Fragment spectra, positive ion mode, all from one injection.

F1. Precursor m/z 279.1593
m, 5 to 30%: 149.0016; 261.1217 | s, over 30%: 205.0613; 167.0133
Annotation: The ion is C16H23O4+. This scan alone may not settle the call. Some main peaks are unassigned, so the spectrum may be mixed. RT 11.7 min.

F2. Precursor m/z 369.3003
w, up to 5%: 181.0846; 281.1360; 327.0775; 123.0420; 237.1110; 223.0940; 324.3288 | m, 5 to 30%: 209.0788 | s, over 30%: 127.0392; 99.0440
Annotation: The ion is C22H41O4+. Likely class: Fatty Acyls. This scan alone may not settle the call. RT 11.7 min.
Peak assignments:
127.0392 C6H7O3+
99.0440 C5H7O2+

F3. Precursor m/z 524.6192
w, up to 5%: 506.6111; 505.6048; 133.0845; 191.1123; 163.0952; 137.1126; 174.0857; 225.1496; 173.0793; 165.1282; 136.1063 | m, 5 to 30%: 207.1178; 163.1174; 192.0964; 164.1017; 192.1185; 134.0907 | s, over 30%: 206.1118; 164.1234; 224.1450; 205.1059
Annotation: Reads as inorganic or metal-containing ion. This scan alone may not settle the call. RT 11.7 min.

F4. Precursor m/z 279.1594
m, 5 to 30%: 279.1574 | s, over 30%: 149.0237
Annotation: Ion C16H23O4+, likely [M+H]+ of C16H22O4; structure open. Likely class: Benzene and substituted derivatives. RT 11.8 min.
Chance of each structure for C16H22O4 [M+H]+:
Dibutyl phthalate, CCCCOC(=O)c1ccccc1C(=O)OCCCC, p=25%
Diisobutyl phthalate, CC(C)COC(=O)c1ccccc1C(=O)OCC(C)C, p=6%
Octyl hydrogen phthalate, CCCCCCCCOC(=O)c1ccccc1C(=O)O, p=5%
not listed, p=64%
Peak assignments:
279.1574 C16H23O4+ (precursor)
149.0237 C8H5O3+

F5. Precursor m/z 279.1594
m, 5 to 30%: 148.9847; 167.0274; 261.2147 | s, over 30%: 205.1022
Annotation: Ion formula probably C16H23O4+. RT 11.8 min.

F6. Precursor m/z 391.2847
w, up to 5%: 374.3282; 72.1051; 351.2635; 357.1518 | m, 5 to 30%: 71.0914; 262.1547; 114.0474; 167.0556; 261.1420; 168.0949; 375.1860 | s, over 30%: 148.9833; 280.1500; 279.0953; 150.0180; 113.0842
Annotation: Ion formula probably C24H39O4+. This scan alone may not settle the call. Some main peaks are unassigned, so the spectrum may be mixed. RT 11.8 min.

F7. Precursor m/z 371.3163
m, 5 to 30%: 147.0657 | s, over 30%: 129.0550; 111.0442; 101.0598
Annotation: Likely Di(2-ethylhexyl) adipate, CCCCC(CC)COC(=O)CCCCC(=O)OCC(CC)CCCC (C22H42O4, [M+H]+). Likely class: Fatty Acyls. RT 11.8 min.
Chance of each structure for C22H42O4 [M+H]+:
Di(2-ethylhexyl) adipate, CCCCC(CC)COC(=O)CCCCC(=O)OCC(CC)CCCC, p=76%
Dioctyl adipate, CCCCCCCCOC(=O)CCCCC(=O)OCCCCCCCC, p=7%
not listed, p=17%
Peak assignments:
147.0657 C6H11O4+
129.0550 C6H9O3+
111.0442 C6H7O2+
101.0598 C5H9O2+

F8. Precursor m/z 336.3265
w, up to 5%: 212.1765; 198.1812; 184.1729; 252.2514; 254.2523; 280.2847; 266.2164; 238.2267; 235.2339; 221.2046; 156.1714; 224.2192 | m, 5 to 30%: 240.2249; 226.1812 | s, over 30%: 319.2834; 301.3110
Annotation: The ion is C22H42NO+. This scan alone may not settle the call. Some main peaks are unassigned, so the spectrum may be mixed. RT 12.0 min.

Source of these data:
MS platform: LTQ Velos ETD
Study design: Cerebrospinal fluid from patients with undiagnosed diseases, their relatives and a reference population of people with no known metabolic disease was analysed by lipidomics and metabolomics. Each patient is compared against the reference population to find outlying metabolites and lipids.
Run type: pooled QC
Method: LC-MS/MS lipidomics, positive mode
Dataset: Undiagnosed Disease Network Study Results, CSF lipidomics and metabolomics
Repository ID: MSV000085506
